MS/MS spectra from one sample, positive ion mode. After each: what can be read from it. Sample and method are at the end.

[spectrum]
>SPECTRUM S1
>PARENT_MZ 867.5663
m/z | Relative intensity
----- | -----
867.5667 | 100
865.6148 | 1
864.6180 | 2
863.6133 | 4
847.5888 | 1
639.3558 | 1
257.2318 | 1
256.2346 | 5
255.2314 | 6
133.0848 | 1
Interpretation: Tentative composition C42H84NaO16+. This ion alone may not settle the call. It comes off at 411 s.

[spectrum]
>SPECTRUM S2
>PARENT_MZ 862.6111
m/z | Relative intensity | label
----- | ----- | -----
862.6088 | 46 | precursor
256.2342 | 18 | 
255.2307 | 100 | C16H31O2+
133.0858 | 6 | C6H13O3+
89.0586 | 8 | C4H9O2+
Interpretation: Likely CCCCCCCCCCCCCC(=O)OCCOCCOCCOCCOCCOCCOCCOCCOCCOCCOCCOCCOCCOCCO or a close isomer (C42H84O16, [M+NH4]+). Class: Fatty Acyls. It comes off at 412 s.
Chance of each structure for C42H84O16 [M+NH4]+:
  CCCCCCCCCCCCCC(=O)OCCOCCOCCOCCOCCOCCOCCOCCOCCOCCOCCOCCOCCOCCO, p=0.78
  something else, p=0.22

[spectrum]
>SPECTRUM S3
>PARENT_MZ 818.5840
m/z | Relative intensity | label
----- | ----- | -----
818.5862 | 44 | precursor
256.2344 | 15 | 
255.2316 | 100 | C16H31O2+
133.0839 | 5 | 
89.0587 | 6 | C4H9O2+
Interpretation: Likely CCCCCCCCCCCCCC(=O)OCCOCCOCCOCCOCCOCCOCCOCCOCCOCCOCCOCCOCCO or a close isomer (C40H80O15, [M+NH4]+). Class: Fatty Acyls. It comes off at 413 s.
Chance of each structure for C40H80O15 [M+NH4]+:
  CCCCCCCCCCCCCC(=O)OCCOCCOCCOCCOCCOCCOCCOCCOCCOCCOCCOCCOCCO, p=0.78
  something else, p=0.22

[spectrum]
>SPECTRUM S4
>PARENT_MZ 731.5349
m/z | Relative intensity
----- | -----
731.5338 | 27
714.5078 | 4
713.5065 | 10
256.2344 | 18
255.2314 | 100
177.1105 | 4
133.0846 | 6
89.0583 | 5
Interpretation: Tentative composition C37H77O13+. The selected precursor is its M+2 isotope peak. It comes off at 413 s.

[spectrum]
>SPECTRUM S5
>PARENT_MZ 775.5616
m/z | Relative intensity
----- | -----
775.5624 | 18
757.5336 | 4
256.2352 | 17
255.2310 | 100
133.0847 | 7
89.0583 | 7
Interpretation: Tentative composition C39H81O14+. The selected precursor is its M+2 isotope peak. It comes off at 413 s.

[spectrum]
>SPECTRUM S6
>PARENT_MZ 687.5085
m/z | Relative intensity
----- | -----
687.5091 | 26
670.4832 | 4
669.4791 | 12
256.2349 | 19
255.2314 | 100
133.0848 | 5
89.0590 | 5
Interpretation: Tentative composition C35H73O12+. The selected precursor is its M+2 isotope peak. It comes off at 415 s.

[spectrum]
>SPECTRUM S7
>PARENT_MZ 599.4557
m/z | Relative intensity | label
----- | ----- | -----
599.4548 | 15 | precursor
582.4288 | 7 | 
581.4262 | 18 | 
256.2348 | 17 | 
255.2311 | 100 | C16H31O2+
133.0848 | 4 | 
Interpretation: Tentative composition C40H59N2O2+. The call may need more than this one scan. It comes off at 417 s.
Chance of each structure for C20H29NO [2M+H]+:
  2-Undecyl-4(1H)-quinolinone, CCCCCCCCCCCc1cc(=O)c2ccccc2[nH]1, p=0.30
  something else, p=0.70

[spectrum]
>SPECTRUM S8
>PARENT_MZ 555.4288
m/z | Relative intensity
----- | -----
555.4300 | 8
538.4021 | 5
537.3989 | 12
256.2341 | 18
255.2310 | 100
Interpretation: Tentative composition C29H61O9+. The selected precursor is its M+2 isotope peak. It comes off at 419 s.

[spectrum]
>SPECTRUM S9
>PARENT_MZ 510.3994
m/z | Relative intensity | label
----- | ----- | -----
510.3983 | 10 | precursor
494.3803 | 4 | 
493.3733 | 11 | C26H53O8+
256.2350 | 19 | 
255.2311 | 100 | C16H31O2+
Interpretation: [M+NH4]+ of C26H52O8; a weak lead is CCCCCCCCCCCCCC(=O)OCCOCCOCCOCCOCCOCCO or something close to it. Class: Fatty Acyls. It comes off at 419 s.
Chance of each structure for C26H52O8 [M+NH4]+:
  CCCCCCCCCCCCCC(=O)OCCOCCOCCOCCOCCOCCO, p=0.60
  something else, p=0.40

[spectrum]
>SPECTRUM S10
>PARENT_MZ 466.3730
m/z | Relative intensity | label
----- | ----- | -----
449.3456 | 10 | C24H49O7+
256.2327 | 16 | 
255.2317 | 100 | C16H31O2+
Interpretation: [M+NH4]+ of C24H48O7; a weak lead is CCCCCCCCCCCCCC(=O)OCCOCCOCCOCCOCCO or something close to it. Class: Fatty Acyls. It comes off at 420 s.
Chance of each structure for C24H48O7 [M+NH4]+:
  CCCCCCCCCCCCCC(=O)OCCOCCOCCOCCOCCO, p=0.67
  something else, p=0.33

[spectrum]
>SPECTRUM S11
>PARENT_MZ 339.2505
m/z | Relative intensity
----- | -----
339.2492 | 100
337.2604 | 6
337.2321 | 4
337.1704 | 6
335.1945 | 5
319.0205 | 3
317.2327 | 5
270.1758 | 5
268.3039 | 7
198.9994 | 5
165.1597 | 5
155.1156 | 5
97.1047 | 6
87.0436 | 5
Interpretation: Tentative composition C18H36NaO4+. This scan alone may not settle the call. It comes off at 422 s.

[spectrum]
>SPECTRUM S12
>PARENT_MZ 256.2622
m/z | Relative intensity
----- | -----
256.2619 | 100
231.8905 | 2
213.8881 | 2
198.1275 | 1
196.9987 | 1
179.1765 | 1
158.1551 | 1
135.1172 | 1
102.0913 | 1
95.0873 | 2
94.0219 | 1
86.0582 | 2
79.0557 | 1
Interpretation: Composition C16H34NO+; not identified further. This scan alone may not settle the call. It comes off at 425 s.

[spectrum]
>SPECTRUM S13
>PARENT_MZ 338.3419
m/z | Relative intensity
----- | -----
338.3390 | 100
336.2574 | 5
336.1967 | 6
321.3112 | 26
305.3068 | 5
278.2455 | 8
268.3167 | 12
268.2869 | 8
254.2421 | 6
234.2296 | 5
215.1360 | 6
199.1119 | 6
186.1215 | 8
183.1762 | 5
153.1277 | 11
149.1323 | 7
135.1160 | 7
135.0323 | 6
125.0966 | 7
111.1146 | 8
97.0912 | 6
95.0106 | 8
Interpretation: Tentative composition C22H44NO+. This scan alone may not settle the call. It comes off at 428 s.

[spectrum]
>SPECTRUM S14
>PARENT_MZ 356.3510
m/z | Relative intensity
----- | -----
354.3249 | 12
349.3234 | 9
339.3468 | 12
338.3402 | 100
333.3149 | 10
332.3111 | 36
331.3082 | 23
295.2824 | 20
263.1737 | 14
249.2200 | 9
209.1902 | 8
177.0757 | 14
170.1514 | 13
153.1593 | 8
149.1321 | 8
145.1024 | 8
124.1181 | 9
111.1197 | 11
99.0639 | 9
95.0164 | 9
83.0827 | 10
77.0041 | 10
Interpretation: Tentative composition C22H46NO2+. It comes off at 429 s.

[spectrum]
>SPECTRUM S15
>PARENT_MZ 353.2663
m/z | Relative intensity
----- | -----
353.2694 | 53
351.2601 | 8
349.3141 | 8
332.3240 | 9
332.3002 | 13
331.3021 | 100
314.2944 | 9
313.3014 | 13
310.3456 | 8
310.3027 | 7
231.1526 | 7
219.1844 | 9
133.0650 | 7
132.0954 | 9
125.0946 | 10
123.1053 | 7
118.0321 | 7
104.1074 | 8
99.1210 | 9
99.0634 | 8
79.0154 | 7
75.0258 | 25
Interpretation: Tentative composition C21H37O4+. This scan alone may not settle the call. Some main peaks are unassigned, so the spectrum may be mixed. It comes off at 432 s.

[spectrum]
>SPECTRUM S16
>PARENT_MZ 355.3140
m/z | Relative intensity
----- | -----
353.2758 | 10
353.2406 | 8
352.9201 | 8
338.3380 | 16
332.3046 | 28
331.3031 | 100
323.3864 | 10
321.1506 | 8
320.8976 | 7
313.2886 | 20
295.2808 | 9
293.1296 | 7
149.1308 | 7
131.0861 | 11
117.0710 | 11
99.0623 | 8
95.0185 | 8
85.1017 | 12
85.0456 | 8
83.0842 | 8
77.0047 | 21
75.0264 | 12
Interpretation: Low-mass fragments fit 131.0861 C10H11+, 85.1017 C6H13+. No formula scored well. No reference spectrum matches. It comes off at 437 s.

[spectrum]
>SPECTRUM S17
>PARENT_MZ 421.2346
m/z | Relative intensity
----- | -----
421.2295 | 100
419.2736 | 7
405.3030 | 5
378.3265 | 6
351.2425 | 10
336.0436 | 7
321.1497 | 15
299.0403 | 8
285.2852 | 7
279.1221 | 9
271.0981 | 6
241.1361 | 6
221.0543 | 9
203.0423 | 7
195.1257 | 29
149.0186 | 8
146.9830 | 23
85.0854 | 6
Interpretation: Tentative composition C18H39NaO7P+. It comes off at 439 s.

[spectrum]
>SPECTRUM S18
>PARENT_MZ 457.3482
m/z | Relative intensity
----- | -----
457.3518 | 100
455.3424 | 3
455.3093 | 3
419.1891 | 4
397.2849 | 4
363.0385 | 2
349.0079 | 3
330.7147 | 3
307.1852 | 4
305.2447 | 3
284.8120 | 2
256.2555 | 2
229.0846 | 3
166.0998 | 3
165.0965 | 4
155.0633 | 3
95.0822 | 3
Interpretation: Tentative composition C24H50NaO6+. This ion alone may not settle the call. It comes off at 440 s.

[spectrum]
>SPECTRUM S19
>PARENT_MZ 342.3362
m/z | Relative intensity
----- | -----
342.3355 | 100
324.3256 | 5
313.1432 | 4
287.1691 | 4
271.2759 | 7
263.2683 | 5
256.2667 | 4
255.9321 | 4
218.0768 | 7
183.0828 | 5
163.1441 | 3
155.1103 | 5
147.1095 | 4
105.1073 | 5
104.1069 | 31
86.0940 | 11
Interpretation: Ion C21H44NO2+, likely [M+H]+ of C21H43NO2; structure open. It comes off at 441 s.

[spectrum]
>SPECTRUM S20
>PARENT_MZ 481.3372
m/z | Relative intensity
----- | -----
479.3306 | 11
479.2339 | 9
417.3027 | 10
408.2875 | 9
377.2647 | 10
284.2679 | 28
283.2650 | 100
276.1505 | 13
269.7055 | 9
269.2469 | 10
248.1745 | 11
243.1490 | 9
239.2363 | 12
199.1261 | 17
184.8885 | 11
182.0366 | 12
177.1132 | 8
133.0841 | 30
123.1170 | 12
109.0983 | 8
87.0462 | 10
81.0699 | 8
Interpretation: Low-mass fragments fit 123.1170 C9H15+, 81.0699 C6H9+. No formula scored well. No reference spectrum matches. It comes off at 441 s.

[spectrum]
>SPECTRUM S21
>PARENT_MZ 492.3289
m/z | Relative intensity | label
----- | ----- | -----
471.8350 | 7 | 
439.8339 | 7 | 
435.2507 | 8 | 
433.3027 | 7 | 
397.2377 | 6 | C25H33O4+
373.7038 | 7 | 
352.2511 | 7 | 
307.2922 | 6 | 
291.2280 | 7 | 
284.2654 | 9 | 
284.1874 | 6 | 
283.3256 | 8 | 
283.2621 | 100 | C18H35O2+
283.2266 | 12 | C17H31O3+
283.1927 | 7 | 
239.2308 | 5 | 
233.1771 | 8 | 
210.1184 | 5 | 
171.1420 | 12 | 
166.0875 | 21 | 
123.1071 | 7 | 
89.0586 | 6 | 
Interpretation: Tentative composition C28H46NO6+. This scan alone may not settle the call. It comes off at 442 s.

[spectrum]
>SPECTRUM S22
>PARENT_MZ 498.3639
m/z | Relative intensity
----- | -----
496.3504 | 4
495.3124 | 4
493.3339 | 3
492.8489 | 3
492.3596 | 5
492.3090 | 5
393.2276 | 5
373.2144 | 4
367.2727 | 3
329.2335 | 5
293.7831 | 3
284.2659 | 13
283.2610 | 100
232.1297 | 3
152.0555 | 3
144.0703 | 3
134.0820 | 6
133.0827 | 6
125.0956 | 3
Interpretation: Tentative composition C24H52NO9+. The call may need more than this one scan. Some main peaks are unassigned, so the spectrum may be mixed. It comes off at 442 s.

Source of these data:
Species: Homo sapiens
Mass spectrometer: maXis impact HD
Run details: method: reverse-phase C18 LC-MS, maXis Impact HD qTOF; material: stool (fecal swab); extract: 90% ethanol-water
Title: American Gut Phase 1 - Metabolomics
Accession: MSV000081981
